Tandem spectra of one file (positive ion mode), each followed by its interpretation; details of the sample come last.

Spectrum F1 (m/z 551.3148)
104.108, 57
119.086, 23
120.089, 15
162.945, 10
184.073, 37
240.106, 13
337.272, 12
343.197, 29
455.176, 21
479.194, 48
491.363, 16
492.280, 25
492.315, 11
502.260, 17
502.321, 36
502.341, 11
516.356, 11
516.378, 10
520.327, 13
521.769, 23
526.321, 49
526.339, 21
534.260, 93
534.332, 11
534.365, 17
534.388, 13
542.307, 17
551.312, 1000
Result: Small ions: 119.086 C9H11+, 104.108 C5H14NO+. Often a marker: 104.108 (choline); isomers are possible. Elutes at 1.2 min.

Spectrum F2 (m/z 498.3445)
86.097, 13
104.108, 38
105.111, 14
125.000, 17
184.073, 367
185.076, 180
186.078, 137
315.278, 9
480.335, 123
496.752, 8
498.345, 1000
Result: Best ion formula, uncertain: C24H51NO7P+. What was isolated is the M+2 isotope of that ion. Elutes at 1.4 min.

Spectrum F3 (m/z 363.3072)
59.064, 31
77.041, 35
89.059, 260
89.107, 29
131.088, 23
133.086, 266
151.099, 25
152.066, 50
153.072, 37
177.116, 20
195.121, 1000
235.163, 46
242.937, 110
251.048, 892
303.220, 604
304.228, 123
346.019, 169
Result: Small ions: 133.086 C6H13O3+, 89.059 C4H9O2+. Often a marker: 133.086 (polyethylene glycol unit), 89.059 (polyethylene glycol unit); isomers are possible. Elutes at 1.8 min.

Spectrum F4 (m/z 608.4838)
104.107, 86
118.124, 38
184.075, 118 C12H10NO+
194.115, 48
277.220, 79
279.231, 359 C18H31O2+
295.227, 63 C18H31O3+
389.338, 43
401.337, 36
417.325, 47
433.216, 50
435.333, 37
445.206, 54
447.343, 38
449.333, 40
451.336, 55
457.353, 44 C26H49O6+
461.366, 54
465.367, 39
477.352, 38
492.275, 129
537.434, 49
548.307, 217
550.382, 75
555.442, 258 C36H59O4+
573.452, 774 C36H61O5+
591.463, 1000 C36H63O6+
608.483, 427 C36H66NO6+ (precursor)
Result: Ion C36H66NO6+, likely [M+NH4]+ of C36H62O6; structure open. Estimated probability 0.87. Elutes at 1.8 min.

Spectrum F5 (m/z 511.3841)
86.098, 46
104.108, 274 C5H14NO+
105.111, 88
125.000, 72 C2H6O4P+
166.063, 25
184.073, 1000 C5H15NO4P+
185.076, 384
258.111, 32
327.289, 25
328.293, 96
434.278, 38
493.349, 749
509.727, 50
Result: Ion C25H56N2O6P+, likely [M+NH4]+ of C25H52NO6P; structure open. Class: Glycerophospholipids. Estimated probability 0.75. Elutes at 1.9 min.

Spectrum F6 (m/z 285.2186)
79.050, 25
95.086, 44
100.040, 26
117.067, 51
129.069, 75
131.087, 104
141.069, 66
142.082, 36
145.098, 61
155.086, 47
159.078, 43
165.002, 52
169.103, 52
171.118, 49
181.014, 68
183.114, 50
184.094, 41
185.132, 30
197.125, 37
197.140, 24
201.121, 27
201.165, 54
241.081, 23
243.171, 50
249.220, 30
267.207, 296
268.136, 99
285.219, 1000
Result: Neutral losses: C3H6 to 243.171. Small ions: 100.040 C4H6NO2+, 95.086 C7H11+. Elutes at 1.9 min.

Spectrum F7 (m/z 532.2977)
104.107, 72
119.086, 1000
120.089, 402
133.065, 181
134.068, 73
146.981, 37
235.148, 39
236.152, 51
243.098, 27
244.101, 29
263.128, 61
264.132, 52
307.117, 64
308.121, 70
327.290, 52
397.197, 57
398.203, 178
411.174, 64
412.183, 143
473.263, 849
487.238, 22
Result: Small ions: 119.086 C9H11+, 104.107 C5H14NO+. Elutes at 2.0 min.

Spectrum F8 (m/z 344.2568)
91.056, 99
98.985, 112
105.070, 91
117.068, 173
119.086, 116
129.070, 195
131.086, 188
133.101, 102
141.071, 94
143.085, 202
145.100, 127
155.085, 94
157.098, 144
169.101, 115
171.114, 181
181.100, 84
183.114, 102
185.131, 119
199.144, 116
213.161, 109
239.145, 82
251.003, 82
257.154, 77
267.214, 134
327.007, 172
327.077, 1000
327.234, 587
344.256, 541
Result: Small ions: 169.101 C13H13+, 155.085 C12H11+, 143.085 C11H11+, 141.071 C11H9+, 133.101 C10H13+, 131.086 C10H11+, 129.070 C10H9+, 105.070 C8H9+. Elutes at 2.1 min.

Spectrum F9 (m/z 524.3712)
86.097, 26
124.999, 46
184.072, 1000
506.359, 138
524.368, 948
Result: The ion is C26H55NO7P+. A better scan would help confirm this. Elutes at 2.1 min.

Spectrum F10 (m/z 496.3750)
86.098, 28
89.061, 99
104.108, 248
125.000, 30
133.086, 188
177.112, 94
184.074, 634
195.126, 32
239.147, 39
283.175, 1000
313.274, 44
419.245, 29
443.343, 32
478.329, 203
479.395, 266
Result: Best ion formula, uncertain: C25H55NO6P+. Elutes at 2.3 min.

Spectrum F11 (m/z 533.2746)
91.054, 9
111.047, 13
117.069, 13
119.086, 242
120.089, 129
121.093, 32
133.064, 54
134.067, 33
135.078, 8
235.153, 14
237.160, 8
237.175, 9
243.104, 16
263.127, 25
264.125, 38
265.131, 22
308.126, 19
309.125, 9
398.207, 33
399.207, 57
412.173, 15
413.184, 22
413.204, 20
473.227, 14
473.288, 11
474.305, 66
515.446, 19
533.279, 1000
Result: Small ions: 119.086 C9H11+, 117.069 C9H9+. Elutes at 2.6 min.

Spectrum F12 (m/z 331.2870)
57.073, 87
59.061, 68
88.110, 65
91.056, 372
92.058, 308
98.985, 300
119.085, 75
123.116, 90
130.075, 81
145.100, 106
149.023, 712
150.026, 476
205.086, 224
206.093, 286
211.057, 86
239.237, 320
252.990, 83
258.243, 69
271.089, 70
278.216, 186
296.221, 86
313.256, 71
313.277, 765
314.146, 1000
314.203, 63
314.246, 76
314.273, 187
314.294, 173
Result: Neutral losses: H2O to 313.277. Small ions: 123.116 C9H15+, 119.085 C9H11+, 59.061 C2H7N2+. Elutes at 2.7 min.

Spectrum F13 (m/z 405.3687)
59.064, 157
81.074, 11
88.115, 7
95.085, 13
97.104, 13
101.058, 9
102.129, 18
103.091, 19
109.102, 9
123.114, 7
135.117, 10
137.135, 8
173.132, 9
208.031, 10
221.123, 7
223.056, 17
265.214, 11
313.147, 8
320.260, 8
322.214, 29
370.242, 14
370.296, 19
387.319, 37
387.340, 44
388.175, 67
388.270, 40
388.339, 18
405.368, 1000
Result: The ion is C22H49N2O4+. Another ion of the same compound would help confirm this. Elutes at 2.7 min.

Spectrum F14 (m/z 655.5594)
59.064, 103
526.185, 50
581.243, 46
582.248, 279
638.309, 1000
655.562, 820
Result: Best ion formula, uncertain: C38H75N2O6+. Another ion of the same compound would help confirm this. Some main peaks are unassigned, so the spectrum may be mixed. Elutes at 2.8 min.

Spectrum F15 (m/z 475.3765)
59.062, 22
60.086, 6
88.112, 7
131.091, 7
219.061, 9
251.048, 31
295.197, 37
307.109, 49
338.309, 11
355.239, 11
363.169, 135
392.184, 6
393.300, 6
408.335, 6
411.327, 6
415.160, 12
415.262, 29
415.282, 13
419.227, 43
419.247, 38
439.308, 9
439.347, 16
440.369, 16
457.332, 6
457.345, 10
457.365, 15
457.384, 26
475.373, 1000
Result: Neutral losses: H2O to 457.365. Small ions: 88.112 C5H14N+. Elutes at 2.8 min.

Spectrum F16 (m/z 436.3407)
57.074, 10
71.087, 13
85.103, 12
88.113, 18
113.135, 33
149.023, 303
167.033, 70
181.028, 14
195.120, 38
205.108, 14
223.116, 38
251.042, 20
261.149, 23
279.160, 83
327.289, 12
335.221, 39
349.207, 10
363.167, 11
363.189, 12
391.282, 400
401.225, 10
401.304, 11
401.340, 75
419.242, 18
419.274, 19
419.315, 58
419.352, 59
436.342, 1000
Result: Neutral losses: NH3 to 419.315, C2H7N to 391.282. Elutes at 2.8 min.

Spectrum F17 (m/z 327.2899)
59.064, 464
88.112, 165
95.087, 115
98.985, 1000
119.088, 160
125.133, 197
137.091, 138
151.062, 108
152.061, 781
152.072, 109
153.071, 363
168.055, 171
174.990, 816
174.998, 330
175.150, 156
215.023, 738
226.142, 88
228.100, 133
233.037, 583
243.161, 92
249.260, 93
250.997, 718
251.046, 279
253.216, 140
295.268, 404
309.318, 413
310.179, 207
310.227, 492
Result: Small ions: 125.133 C9H17+, 88.112 C5H14N+. Elutes at 2.9 min.

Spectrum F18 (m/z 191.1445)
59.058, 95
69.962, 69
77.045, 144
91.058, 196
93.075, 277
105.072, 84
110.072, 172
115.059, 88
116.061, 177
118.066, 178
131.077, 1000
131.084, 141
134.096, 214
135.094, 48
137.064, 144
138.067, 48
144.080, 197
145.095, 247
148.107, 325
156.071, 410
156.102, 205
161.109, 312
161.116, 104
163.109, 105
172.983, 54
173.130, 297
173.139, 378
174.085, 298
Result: Small ions: 118.066 C8H8N+. Elutes at 3.0 min.

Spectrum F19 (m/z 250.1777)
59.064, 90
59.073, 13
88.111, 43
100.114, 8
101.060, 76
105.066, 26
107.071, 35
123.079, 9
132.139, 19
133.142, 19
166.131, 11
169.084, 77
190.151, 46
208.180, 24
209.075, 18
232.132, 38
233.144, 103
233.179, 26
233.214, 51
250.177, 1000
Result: The ion is C13H25NNaO2+. Another ion of the same compound would help confirm this. Elutes at 3.0 min.

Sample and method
Sample metadata: run type: pooled QC
Dataset: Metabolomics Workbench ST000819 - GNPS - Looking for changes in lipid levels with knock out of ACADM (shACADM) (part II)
